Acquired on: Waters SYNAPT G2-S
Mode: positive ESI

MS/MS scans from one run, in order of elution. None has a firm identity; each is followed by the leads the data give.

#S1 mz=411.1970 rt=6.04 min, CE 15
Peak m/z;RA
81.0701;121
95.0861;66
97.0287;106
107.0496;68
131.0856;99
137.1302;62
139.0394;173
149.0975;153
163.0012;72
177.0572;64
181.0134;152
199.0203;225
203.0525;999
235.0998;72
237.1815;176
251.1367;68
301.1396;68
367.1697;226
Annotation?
By mass alone: 131.0856 C10H11+, 95.0861 C7H11+, 81.0701 C6H9+. No formula scored well. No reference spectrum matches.

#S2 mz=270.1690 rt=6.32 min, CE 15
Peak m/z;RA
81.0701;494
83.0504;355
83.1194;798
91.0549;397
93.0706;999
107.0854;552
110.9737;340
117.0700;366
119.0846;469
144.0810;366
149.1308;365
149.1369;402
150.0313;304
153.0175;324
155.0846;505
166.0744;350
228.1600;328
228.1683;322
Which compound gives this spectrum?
Ion formula probably C14H24NO4+. Much of the strong signal is not assigned to this ion.

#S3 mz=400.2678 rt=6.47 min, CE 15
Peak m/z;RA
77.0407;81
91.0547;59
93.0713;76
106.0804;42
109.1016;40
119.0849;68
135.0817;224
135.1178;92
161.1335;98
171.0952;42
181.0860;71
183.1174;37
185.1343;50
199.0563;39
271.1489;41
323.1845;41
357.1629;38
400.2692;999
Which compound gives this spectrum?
By mass alone: 161.1335 C12H17+, 135.1178 C10H15+, 109.1016 C8H13+, 93.0713 C7H9+, 91.0547 C7H7+. Possible markers: 91.0547 (benzyl or tropylium). No formula scored well. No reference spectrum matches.

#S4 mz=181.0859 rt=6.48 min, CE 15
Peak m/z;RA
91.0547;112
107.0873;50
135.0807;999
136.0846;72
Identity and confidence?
Likely formula C10H12O3 ([M+H]+, ion C10H13O3+).
Peak assignments: 135.0807: C9H11O+; 91.0547: C7H7+

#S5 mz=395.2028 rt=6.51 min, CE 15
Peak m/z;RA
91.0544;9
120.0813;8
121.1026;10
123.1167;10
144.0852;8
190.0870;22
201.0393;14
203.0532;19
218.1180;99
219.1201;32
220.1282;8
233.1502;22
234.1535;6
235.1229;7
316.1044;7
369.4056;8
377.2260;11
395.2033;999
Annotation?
Precursor loses C6H10O5 to 233.1502. By mass alone: 121.1026 C9H13+, 120.0813 C8H10N+, 91.0544 C7H7+. No formula scored well. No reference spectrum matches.

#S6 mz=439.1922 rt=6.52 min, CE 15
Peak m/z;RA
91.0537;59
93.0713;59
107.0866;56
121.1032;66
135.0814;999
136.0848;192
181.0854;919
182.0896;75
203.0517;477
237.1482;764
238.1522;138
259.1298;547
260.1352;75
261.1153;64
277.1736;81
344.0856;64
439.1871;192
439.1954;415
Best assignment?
Ion formula probably C20H32NaO9+.
Peak assignments: 439.1954: precursor; 259.1298: C14H20NaO3+; 203.0517: C6H12NaO6+; 181.0854: C10H13O3+; 135.0814: C9H11O+; 107.0866: C8H11+; 93.0713: C7H9+; 91.0537: C7H7+

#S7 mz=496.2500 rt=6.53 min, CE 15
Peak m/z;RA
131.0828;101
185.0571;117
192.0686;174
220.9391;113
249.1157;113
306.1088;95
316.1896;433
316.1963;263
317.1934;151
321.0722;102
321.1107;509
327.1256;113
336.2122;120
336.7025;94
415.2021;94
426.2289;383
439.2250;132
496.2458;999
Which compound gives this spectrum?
Precursor loses C6H12O6 to 316.1896. No formula scored well. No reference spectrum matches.

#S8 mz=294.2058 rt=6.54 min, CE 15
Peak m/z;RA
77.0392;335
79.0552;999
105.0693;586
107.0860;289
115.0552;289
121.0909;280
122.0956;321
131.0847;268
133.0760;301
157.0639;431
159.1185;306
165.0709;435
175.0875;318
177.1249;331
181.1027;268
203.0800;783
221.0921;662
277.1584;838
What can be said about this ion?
Ion formula probably C17H28NO3+. Much of the strong signal is not assigned to this ion.

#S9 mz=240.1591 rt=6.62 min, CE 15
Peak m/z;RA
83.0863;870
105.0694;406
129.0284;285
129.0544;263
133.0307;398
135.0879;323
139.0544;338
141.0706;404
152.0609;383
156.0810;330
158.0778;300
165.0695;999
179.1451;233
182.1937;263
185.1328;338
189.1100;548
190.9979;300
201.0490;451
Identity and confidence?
By mass alone: 83.0863 C6H11+. No formula scored well. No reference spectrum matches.

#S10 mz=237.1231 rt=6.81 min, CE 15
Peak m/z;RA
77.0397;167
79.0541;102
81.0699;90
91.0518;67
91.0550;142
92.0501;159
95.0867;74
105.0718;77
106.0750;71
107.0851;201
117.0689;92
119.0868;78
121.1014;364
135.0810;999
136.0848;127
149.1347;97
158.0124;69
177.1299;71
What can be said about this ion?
Ion formula probably C12H17N2O3+.
Peak assignments: 135.0810: C9H11O+; 121.1014: C9H13+; 119.0868: C9H11+; 117.0689: C9H9+; 107.0851: C8H11+; 95.0867: C7H11+; 92.0501: C6H6N+; 91.0550: C7H7+; 91.0518: C2H7N2O2+; 81.0699: C6H9+; 79.0541: C6H7+; 77.0397: C6H5+
Structure candidates for C12H16N2O3 [M+H]+, most likely first: Hexobarbital, CN1C(=O)NC(=O)C(C)(C2=CCCCC2)C1=O 0.30; Cyclobarbital, CCC1(C2=CCCCC2)C(=O)NC(=O)NC1=O 0.06; other 0.64

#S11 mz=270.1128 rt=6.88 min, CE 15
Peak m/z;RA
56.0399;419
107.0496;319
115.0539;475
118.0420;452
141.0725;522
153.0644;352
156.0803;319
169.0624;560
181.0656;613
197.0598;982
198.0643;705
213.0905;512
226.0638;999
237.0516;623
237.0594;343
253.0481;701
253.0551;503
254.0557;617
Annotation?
No formula scored well. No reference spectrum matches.

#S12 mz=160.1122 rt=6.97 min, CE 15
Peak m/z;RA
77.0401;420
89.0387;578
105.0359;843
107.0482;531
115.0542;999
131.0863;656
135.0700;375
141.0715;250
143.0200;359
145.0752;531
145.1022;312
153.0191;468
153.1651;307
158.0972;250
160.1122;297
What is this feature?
Ion formula probably C11H14N+.

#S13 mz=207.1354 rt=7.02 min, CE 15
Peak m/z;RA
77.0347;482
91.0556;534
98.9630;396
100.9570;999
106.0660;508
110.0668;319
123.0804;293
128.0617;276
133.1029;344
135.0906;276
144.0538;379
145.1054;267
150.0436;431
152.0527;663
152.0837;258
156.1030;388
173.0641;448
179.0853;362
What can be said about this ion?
No formula scored well. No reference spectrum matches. The spectrum may be mixed.

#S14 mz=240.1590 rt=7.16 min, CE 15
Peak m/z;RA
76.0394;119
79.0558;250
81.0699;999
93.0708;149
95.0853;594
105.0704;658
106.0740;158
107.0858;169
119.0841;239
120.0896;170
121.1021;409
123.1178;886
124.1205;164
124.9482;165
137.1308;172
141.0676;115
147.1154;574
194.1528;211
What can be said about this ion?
Likely formula C13H21NO3 ([M+H]+, ion C13H22NO3+).
Peak assignments: 194.1528: C12H20NO+; 123.1178: C9H15+; 121.1021: C9H13+; 107.0858: C8H11+; 105.0704: C8H9+; 95.0853: C7H11+; 93.0708: C7H9+; 81.0699: C6H9+; 76.0394: C2H6NO2+

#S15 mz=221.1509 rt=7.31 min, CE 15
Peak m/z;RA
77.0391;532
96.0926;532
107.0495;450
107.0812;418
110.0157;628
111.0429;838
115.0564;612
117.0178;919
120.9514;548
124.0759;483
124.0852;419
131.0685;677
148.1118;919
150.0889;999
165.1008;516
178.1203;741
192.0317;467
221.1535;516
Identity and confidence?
No formula scored well. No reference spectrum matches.

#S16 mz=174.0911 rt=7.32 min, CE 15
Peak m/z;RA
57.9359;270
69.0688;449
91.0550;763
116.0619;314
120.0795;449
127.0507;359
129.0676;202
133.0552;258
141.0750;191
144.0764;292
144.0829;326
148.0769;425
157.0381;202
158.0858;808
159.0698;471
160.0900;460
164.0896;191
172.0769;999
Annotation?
Ion formula probably C11H12NO+. May be an in-source fragment.

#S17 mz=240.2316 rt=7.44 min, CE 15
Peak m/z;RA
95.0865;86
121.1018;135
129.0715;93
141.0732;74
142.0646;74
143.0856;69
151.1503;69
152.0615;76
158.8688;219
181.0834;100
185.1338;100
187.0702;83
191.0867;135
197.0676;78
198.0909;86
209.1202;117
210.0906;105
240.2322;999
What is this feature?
Composition C15H30NO+; not identified further. May be an in-source fragment.

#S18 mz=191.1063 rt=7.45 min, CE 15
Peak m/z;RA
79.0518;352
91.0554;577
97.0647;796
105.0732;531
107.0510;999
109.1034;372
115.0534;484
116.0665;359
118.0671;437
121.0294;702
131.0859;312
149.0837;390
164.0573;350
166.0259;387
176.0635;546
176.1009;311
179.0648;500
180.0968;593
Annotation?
Ion formula probably C12H15O2+. Much of the strong signal is not assigned to this ion.

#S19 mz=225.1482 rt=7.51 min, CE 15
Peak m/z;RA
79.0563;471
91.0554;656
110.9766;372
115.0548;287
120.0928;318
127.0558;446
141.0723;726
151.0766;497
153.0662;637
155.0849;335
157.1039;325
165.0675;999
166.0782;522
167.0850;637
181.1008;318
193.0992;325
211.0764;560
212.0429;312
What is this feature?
Ion formula probably C13H21O3+. This spectrum alone may not be enough to confirm it. Much of the strong signal is not assigned to this ion. The spectrum may be mixed.

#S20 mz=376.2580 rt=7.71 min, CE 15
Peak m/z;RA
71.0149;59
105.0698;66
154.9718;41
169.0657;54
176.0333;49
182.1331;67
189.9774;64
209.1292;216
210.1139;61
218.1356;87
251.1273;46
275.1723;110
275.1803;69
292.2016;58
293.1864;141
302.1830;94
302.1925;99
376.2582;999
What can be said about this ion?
Composition C21H34N3O3+; not identified further. This scan alone may not settle the call.

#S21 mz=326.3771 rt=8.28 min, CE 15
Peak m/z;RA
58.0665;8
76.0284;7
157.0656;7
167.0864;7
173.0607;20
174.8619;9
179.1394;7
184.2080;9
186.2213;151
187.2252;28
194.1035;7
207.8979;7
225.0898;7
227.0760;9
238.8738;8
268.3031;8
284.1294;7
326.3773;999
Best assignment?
Tentatively Didecyl-dimethylammonium, CCCCCCCCCC[N+](C)(C)CCCCCCCCCC or a related isomer (C22H48N, [M]+). Class: Organonitrogen compounds.
Peak assignments: 326.3773: precursor; 186.2213: C12H28N+; 58.0665: C3H8N+
Structure candidates for C22H48N [M]+, most likely first: Didecyl-dimethylammonium, CCCCCCCCCC[N+](C)(C)CCCCCCCCCC 0.57; decyl-dimethyl-(8-methylnonyl)azanium, CCCCCCCCCC[N+](C)(C)CCCCCCCC(C)C 0.04; other 0.39

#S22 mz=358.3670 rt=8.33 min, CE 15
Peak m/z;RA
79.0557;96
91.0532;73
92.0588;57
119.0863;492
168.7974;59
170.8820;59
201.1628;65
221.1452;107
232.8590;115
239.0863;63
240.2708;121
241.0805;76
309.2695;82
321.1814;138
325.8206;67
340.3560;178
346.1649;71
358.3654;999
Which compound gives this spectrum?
Precursor loses H2O to 340.3560. Ranked ion formulas (unconfirmed): C22H48NO2+, score 0.72. The first would be C22H47NO2 as [M+H]+. Assuming C22H48NO2+: main product ions: 340.3560 C22H46NO+, 240.2708 C16H34N+, 79.0557 C6H7+. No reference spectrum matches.

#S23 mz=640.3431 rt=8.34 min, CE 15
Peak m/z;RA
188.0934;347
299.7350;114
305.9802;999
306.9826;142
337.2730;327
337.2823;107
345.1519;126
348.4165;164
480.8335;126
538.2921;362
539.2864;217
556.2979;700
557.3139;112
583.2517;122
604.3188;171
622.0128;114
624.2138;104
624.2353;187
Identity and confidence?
Precursor loses 2 H2O to 604.3188. Ranked ion formulas (unconfirmed): C35H50N3O6S+, score 0.14. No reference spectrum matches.

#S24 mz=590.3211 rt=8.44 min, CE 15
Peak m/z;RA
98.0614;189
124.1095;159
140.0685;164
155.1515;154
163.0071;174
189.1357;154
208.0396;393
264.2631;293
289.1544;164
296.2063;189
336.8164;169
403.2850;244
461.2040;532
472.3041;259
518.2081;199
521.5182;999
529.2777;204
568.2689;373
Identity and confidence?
Composition C30H50NNaO7P+; not identified further. This ion alone may not settle the call. Much of the strong signal is not assigned to this ion.

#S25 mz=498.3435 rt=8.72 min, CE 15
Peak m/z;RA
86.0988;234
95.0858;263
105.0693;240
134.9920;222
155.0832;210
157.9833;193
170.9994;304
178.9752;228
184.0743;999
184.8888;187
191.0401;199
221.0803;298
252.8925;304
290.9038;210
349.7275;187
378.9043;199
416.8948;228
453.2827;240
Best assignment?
Precursor loses C2H7N to 453.2827. By mass alone: 95.0858 C7H11+. No formula scored well. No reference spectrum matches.
